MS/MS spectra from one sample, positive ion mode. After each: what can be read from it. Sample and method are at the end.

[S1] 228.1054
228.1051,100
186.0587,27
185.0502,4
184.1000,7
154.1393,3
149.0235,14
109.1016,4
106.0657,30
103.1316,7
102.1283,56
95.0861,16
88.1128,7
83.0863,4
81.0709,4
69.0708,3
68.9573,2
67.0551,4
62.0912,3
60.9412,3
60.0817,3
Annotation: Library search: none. Formula candidates: C11H18NO2S+ (53% of fragment height). If right, neutral C11H17NO2S, [M+H]+. Under C11H18NO2S+: peaks explained: 186.0587 C8H12NO2S+, 109.1016 C8H13+, 106.0657 C7H8N+, 95.0861 C7H11+, 88.1128 C5H14N+, 83.0863 C6H11+, 81.0709 C6H9+, 69.0708 C5H9+, 67.0551 C5H7+, 60.0817 C3H10N+. Mass differences fit C3H6 to 186.0587. Eluted at 15.7 min.

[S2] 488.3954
327.2533,100 C19H35O4+
304.8028,5
262.1815,5 C16H24NO2+
249.2518,4
215.8994,7
137.1826,5
127.1120,30 C8H15O+
109.1019,4 C8H13+
102.1284,5
67.0552,4 C5H7+
57.0707,69 C4H9+
Annotation: Ion formula probably C27H54NO6+. Eluted at 15.8 min.

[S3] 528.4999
344.2602,6
211.0300,6
201.9893,6
147.0655,8 C6H11O4+
129.0550,9 C6H9O3+
111.0446,8 C6H7O2+
101.0606,11 C5H9O2+
85.1019,24 C6H13+
71.0864,47 C5H11+
59.0613,100
57.0708,39 C4H9+
Annotation: Likely formula C32H62O4 ([M+NH4]+, ion C32H66NO4+). Class: Fatty Acyls. Estimated probability 0.90. Eluted at 15.9 min.
Chance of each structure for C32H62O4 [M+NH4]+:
  bis(11-methyldodecyl) hexanedioate, CC(C)CCCCCCCCCCOC(=O)CCCCC(=O)OCCCCCCCCCCC(C)C 0.16
  ditridecyl hexanedioate, CCCCCCCCCCCCCOC(=O)CCCCC(=O)OCCCCCCCCCCCCC 0.12
  none of these 0.72

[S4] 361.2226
302.1443,5
301.1419,23
214.8518,4
185.0804,41
163.0744,3
157.0130,5 C6H5O5+
134.0545,4
129.0187,100 C5H5O4+
80.9487,6
59.0612,4
57.0708,3
51.9614,3
Annotation: Tentatively Tributyl citrate, CCCCOC(=O)CC(O)(CC(=O)OCCCC)C(=O)OCCCC (C18H32O7, [M+H]+). Another ion of the same compound would help confirm this. Estimated probability 0.65. Eluted at 15.9 min.

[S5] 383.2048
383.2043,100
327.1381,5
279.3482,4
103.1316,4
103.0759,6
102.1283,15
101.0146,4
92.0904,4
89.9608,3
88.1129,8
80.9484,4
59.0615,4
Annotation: Ion formula probably C18H32NaO7+. A better scan would help confirm this. Eluted at 16.0 min.

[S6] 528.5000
329.2690,8 C19H37O4+
311.2581,11
226.9863,5
147.0655,9 C6H11O4+
129.0549,21 C6H9O3+
111.0446,7 C6H7O2+
102.1282,6
101.0605,9 C5H9O2+
92.0909,6
88.1128,6
85.1020,26 C6H13+
71.0863,40 C5H11+
59.0613,100
57.0706,41 C4H9+
Annotation: Likely formula C32H62O4 ([M+NH4]+, ion C32H66NO4+). Class: Fatty Acyls. Estimated probability 0.91. Eluted at 16.0 min.
Chance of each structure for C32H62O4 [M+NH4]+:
  bis(11-methyldodecyl) hexanedioate, CC(C)CCCCCCCCCCOC(=O)CCCCC(=O)OCCCCCCCCCCC(C)C 0.16
  ditridecyl hexanedioate, CCCCCCCCCCCCCOC(=O)CCCCC(=O)OCCCCCCCCCCCCC 0.12
  none of these 0.72

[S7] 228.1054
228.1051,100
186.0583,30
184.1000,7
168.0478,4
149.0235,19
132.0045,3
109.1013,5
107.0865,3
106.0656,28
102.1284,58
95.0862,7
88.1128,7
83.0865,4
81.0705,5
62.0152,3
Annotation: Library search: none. Formula: undetermined. Mass differences fit C3H6 to 186.0583. Small ions: 109.1013 C8H13+, 106.0656 C7H8N+, 102.1284 C6H16N+, 95.0862 C7H11+, 88.1128 C5H14N+, 81.0705 C6H9+. Eluted at 16.1 min.

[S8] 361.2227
301.1418,24
279.2648,5
185.0811,57 C9H13O4+
157.0135,6 C6H5O5+
129.0186,100 C5H5O4+
115.9559,4
111.0082,5 C5H3O3+
Annotation: Likely Tributyl citrate, CCCCOC(=O)CC(O)(CC(=O)OCCCC)C(=O)OCCCC (C18H32O7, [M+H]+). Class: Carboxylic acids and derivatives. Estimated probability 0.87. Eluted at 16.1 min.
Chance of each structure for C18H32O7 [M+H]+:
  Tributyl citrate, CCCCOC(=O)CC(O)(CC(=O)OCCCC)C(=O)OCCCC 0.87
  tris(2-methylpropyl) 2-hydroxypropane-1,2,3-tricarboxylate, CC(C)COC(=O)CC(O)(CC(=O)OCC(C)C)C(=O)OCC(C)C 0.04
  none of these 0.09

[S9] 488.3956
438.5027,4
376.4439,5
327.2532,100 C19H35O4+
188.1876,5
127.1121,34 C8H15O+
109.1018,10 C8H13+
99.9742,4
65.0277,3
57.0707,43 C4H9+
Annotation: Ion formula probably C27H54NO6+. Eluted at 16.1 min.

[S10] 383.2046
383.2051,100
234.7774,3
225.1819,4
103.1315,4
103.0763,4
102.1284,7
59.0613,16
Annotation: Ion formula probably C18H32NaO7+. A better scan would help confirm this. Eluted at 16.1 min.

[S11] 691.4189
627.2762,7
497.0990,7
414.2679,10
413.2673,100 C24H38NaO4+
301.1417,68 C16H22NaO4+
214.1007,7
111.1068,6
86.9398,6
84.0674,7
56.9698,6
Annotation: Ion formula probably C40H60NaO8+. Estimated probability 0.82. Eluted at 16.2 min.

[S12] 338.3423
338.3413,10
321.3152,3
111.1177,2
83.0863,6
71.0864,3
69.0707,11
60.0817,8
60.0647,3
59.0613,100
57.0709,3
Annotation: Ion formula probably C22H44NO+. The call may need more than this one scan. Some main peaks are unassigned, so the spectrum may be mixed. Eluted at 16.2 min.

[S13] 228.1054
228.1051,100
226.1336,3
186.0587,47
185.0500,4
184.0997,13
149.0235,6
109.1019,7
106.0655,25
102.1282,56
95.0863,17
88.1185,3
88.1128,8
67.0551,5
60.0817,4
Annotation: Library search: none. Formula candidates: C11H18NO2S+ (65% of fragment height). If right, neutral C11H17NO2S, [M+H]+. Under C11H18NO2S+: peaks explained: 186.0587 C8H12NO2S+, 109.1019 C8H13+, 106.0655 C7H8N+, 95.0863 C7H11+, 88.1128 C5H14N+, 67.0551 C5H7+, 60.0817 C3H10N+. Mass differences fit C3H6 to 186.0587. Eluted at 16.2 min.

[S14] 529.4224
518.5862,4
477.8564,4
311.2578,4
147.0651,4
129.0551,5 C6H9O3+
101.0605,6 C5H9O2+
85.1021,13 C6H13+
71.0865,18 C5H11+
59.0613,100 C2H7N2+
57.0709,17 C4H9+
Annotation: Ion formula probably C29H57N2O6+. Another ion of the same compound would help confirm this. Estimated probability 0.66. Eluted at 16.2 min.

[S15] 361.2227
301.1409,38
185.0807,42 C9H13O4+
163.0748,5
157.0129,6 C6H5O5+
129.0187,100 C5H5O4+
109.0255,4
80.9486,4
Annotation: Likely Tributyl citrate, CCCCOC(=O)CC(O)(CC(=O)OCCCC)C(=O)OCCCC (C18H32O7, [M+H]+). Class: Carboxylic acids and derivatives. Estimated probability 0.87. Eluted at 16.2 min.
Chance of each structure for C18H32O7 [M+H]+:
  Tributyl citrate, CCCCOC(=O)CC(O)(CC(=O)OCCCC)C(=O)OCCCC 0.87
  tris(2-methylpropyl) 2-hydroxypropane-1,2,3-tricarboxylate, CC(C)COC(=O)CC(O)(CC(=O)OCC(C)C)C(=O)OCC(C)C 0.04
  none of these 0.09

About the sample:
Organism or sample type: Homo sapiens
Method: positive mode (ESI+)
Material: plasma
Extract: chloroform/methanol (2:1)
Data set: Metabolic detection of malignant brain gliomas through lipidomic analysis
